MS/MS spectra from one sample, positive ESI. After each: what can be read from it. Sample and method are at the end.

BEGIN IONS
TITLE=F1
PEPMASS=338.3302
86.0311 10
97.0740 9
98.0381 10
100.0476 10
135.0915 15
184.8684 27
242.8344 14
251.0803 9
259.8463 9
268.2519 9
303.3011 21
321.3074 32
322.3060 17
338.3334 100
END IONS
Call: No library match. Formula: undetermined. tR 476 s.

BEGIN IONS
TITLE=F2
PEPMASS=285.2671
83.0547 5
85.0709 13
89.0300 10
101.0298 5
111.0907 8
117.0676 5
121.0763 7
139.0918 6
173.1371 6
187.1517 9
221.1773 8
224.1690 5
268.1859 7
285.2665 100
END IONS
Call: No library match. Formula: undetermined. tR 480 s.

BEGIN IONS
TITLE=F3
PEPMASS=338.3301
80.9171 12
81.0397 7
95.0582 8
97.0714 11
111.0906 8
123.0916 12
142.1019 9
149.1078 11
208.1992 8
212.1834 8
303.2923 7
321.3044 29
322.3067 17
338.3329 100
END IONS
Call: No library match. Formula: undetermined. Neutral losses: H2O + NH3 to 303.2923. tR 483 s.

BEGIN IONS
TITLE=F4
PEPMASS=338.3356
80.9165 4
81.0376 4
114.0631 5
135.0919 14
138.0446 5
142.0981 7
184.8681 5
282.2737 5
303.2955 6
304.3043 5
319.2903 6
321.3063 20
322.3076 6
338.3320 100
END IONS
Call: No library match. Formula: undetermined. Neutral losses: NH3 to 321.3063, H2O + NH3 to 303.2955. tR 483 s.

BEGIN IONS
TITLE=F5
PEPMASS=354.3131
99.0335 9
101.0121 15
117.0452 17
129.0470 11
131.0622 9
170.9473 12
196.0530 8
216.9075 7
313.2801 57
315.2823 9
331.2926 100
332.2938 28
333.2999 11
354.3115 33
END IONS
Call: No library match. Formula: undetermined. tR 487 s.

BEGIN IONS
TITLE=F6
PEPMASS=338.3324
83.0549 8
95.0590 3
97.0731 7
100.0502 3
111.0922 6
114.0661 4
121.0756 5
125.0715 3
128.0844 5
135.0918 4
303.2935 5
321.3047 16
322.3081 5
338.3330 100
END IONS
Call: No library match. Formula: undetermined. Neutral losses: NH3 to 321.3047, H2O + NH3 to 303.2935. tR 493 s.

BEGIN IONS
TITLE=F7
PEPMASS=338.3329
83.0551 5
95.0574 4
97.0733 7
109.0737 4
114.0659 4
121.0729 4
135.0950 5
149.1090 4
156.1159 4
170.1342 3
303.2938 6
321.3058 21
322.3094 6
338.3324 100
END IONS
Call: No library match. Formula: undetermined. Neutral losses: NH3 to 321.3058, H2O + NH3 to 303.2938. tR 493 s.

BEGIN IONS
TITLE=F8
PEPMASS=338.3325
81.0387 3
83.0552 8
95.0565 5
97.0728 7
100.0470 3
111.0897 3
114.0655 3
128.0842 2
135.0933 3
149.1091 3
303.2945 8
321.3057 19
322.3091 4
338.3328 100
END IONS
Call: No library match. Formula: undetermined. Neutral losses: H2O + NH3 to 303.2945. tR 494 s.

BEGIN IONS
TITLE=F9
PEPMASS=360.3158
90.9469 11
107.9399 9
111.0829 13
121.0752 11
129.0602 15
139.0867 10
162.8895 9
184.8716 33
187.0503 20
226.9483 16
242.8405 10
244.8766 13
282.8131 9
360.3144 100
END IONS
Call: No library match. Formula: undetermined. tR 494 s.

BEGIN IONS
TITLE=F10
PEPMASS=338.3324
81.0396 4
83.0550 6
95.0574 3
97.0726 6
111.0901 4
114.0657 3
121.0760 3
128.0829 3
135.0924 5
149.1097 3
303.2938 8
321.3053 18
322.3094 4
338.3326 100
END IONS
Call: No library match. Formula: undetermined. Neutral losses: NH3 to 321.3053, H2O + NH3 to 303.2938. tR 495 s.

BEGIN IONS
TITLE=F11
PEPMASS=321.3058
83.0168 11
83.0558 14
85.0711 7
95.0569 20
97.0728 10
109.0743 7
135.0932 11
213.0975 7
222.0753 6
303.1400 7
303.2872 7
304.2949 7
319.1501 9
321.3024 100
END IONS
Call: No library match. Formula: undetermined. tR 496 s.

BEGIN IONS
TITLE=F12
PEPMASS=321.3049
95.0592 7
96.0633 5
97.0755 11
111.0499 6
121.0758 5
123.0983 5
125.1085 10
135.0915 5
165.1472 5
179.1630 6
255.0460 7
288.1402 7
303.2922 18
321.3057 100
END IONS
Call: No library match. Formula: undetermined. Neutral losses: H2O to 303.2922. tR 496 s.

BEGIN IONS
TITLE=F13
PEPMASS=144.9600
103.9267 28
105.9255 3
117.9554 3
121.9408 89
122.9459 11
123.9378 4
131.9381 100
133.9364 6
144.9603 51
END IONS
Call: Reads as inorganic or metal-containing ion. tR 502 s.

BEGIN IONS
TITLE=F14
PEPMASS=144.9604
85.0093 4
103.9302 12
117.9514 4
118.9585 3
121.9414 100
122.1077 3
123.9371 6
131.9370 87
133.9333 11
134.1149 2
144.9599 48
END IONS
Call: Reads as inorganic or metal-containing ion. tR 503 s.

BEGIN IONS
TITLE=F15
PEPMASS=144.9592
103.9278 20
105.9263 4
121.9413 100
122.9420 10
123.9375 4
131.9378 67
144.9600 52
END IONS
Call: Reads as inorganic or metal-containing ion. tR 505 s.

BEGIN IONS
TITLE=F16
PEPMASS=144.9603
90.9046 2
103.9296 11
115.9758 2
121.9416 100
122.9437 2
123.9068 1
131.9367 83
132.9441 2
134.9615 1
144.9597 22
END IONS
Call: Reads as inorganic or metal-containing ion. tR 513 s.

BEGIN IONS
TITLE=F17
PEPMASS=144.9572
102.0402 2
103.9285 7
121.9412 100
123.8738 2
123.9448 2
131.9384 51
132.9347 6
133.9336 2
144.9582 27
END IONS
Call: Reads as inorganic or metal-containing ion. tR 518 s.

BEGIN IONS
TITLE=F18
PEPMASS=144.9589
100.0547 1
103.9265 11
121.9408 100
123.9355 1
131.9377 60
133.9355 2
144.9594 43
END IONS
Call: Reads as inorganic or metal-containing ion. tR 524 s.

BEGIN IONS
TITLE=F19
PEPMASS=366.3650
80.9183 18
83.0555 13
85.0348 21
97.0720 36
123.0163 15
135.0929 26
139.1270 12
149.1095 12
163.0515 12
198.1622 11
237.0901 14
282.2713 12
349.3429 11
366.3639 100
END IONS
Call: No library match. Formula: undetermined. tR 527 s.

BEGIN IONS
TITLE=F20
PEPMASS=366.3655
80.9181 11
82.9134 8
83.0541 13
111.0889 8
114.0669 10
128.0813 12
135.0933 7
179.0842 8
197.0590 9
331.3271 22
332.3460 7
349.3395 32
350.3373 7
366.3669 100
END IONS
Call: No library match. Formula: undetermined. Neutral losses: H2O + NH3 to 331.3271. tR 528 s.

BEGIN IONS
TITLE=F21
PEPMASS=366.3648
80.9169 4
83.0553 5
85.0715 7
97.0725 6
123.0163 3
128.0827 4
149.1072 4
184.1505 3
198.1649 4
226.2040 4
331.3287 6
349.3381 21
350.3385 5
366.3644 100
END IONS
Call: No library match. Formula: undetermined. tR 528 s.

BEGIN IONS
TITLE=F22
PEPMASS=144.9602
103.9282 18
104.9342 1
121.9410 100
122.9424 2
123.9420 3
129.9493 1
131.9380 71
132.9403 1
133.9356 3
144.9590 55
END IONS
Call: Reads as inorganic or metal-containing ion. tR 537 s.

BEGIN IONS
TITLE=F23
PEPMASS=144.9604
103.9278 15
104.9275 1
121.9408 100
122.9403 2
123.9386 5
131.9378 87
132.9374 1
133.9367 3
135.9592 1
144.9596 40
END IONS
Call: Reads as inorganic or metal-containing ion. tR 554 s.

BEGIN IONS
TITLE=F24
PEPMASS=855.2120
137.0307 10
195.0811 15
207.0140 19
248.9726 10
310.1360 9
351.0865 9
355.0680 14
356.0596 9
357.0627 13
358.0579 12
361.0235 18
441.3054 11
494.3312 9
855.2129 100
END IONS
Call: Ion formula probably C42H40NaO18+. A better scan would help confirm this. tR 555 s.
Fragment ions: m/z 855.2129 precursor | m/z 357.0627 C9H18NaO13+ | m/z 351.0865 C20H15O6+ | m/z 310.1360 C23H18O+• | m/z 248.9726 C3H5O13+ | m/z 207.0140 C6H7O8+ | m/z 195.0811 C14H11O+

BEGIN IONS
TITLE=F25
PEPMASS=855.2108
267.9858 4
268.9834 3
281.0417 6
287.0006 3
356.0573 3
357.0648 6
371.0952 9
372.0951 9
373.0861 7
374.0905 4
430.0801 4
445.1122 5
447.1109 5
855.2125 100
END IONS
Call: Ion formula probably C42H40NaO18+. A better scan would help confirm this. tR 555 s.
Fragment ions: m/z 855.2125 precursor | m/z 374.0905 C24H15NaO3+• | m/z 287.0006 C8H8NaO10+ | m/z 281.0417 C14H10NaO5+

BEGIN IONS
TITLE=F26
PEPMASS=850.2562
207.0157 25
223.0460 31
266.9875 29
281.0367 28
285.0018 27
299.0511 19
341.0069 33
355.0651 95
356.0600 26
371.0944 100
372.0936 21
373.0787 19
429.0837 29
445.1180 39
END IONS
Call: Ion formula probably C42H44NO18+. Another ion of the same compound would help confirm this. tR 556 s.
Fragment ions: m/z 445.1180 C15H25O15+ | m/z 373.0787 C18H15NO8+• | m/z 372.0936 C15H18NO10+ | m/z 356.0600 C14H14NO10+ | m/z 355.0651 C15H15O10+ | m/z 281.0367 C8H11NO10+• | m/z 223.0460 C7H11O8+ | m/z 207.0157 C9H5NO5+•

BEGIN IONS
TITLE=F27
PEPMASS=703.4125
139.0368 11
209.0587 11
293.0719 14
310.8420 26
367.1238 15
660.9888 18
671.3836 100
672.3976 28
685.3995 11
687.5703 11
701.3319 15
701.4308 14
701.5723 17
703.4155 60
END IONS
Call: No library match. Formula: undetermined. Neutral losses: H2O to 685.3995, CH4O to 671.3836. tR 556 s.

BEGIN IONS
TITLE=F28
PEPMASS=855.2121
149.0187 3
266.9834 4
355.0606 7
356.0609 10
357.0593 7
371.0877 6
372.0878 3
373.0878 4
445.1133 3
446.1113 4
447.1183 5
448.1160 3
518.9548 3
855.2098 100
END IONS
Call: Ion formula probably C42H40NaO18+. A better scan would help confirm this. tR 556 s.
Fragment ions: m/z 855.2098 precursor | m/z 448.1160 C25H20O8+• | m/z 445.1133 C22H21O10+ | m/z 371.0877 C21H16NaO5+ | m/z 266.9834 C3H7O14+

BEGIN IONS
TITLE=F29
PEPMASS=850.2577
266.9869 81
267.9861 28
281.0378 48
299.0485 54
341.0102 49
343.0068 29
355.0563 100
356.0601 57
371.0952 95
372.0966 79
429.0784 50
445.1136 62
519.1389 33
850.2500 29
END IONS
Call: Ion formula probably C42H44NO18+. Another ion of the same compound would help confirm this. tR 556 s.
Fragment ions: m/z 850.2500 precursor | m/z 519.1389 C24H25NO12+• | m/z 445.1136 C22H21O10+ | m/z 356.0601 C14H14NO10+ | m/z 266.9869 C6H5NO11+•

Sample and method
MS platform: maXis
Run type: blank
Project: 20200205 FecalKit LCMS Evaluation
Repository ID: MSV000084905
